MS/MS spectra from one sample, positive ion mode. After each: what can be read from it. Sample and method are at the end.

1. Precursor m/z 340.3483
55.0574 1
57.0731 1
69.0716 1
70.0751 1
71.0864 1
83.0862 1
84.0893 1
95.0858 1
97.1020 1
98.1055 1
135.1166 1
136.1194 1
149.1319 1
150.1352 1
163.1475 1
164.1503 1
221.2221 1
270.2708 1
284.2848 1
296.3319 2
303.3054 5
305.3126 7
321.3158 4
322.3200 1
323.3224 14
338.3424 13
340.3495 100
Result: Ion formula C22H44NO+; adduct and structure open. Class: Fatty Acyls. The selected precursor is its M+2 isotope peak. Confidence 0.97. RT 4.5 min.

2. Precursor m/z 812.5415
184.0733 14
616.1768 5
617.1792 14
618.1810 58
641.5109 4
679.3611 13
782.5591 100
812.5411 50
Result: Fragment formulas: 641.5109 C34H74O8P+, 184.0733 C5H15NO4P+. Ion formula probably C44H79NO10P+. Some main peaks are unassigned, so the spectrum may be mixed. RT 4.7 min.

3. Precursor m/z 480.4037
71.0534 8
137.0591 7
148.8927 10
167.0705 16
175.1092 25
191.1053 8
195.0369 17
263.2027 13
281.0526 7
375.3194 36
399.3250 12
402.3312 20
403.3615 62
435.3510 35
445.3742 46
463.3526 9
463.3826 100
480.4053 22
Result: Ion formula C29H54NO4+; adduct and structure open. This scan alone may not settle the call. Some main peaks are unassigned, so the spectrum may be mixed. RT 4.8 min.

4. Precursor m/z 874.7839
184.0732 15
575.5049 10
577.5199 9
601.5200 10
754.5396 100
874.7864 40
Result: Assigned ions: 601.5200 C39H69O4+, 575.5049 C37H67O4+. Ion formula probably C55H104NO6+. Some main peaks are unassigned, so the spectrum may be mixed. RT 5.4 min.

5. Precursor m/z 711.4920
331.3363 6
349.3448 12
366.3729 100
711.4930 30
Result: Ion formula probably C40H72O8P+. This ion alone may not settle the call. Some main peaks are unassigned, so the spectrum may be mixed. RT 5.4 min.

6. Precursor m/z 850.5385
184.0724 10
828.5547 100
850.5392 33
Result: Ion formula probably C48H78NNaO8P+. This ion alone may not settle the call. Some main peaks are unassigned, so the spectrum may be mixed. RT 5.4 min.

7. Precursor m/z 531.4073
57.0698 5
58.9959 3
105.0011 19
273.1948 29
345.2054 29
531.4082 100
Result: Fragments: 105.0011 C3H5O2S+, 58.9959 C2H3S+, 57.0698 C4H9+. Ion formula probably C30H59O5S+. RT 5.8 min.

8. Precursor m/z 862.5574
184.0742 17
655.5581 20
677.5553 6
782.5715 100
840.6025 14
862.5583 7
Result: Ion formula probably C48H81NO10P+. RT 5.9 min.

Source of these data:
Species: Rattus norvegicus
Preparation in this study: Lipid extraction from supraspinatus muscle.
Time: 60 days after surgery
Material: supraspinatus muscle
Health: rotator cuff tear
Setting: right shoulder
Data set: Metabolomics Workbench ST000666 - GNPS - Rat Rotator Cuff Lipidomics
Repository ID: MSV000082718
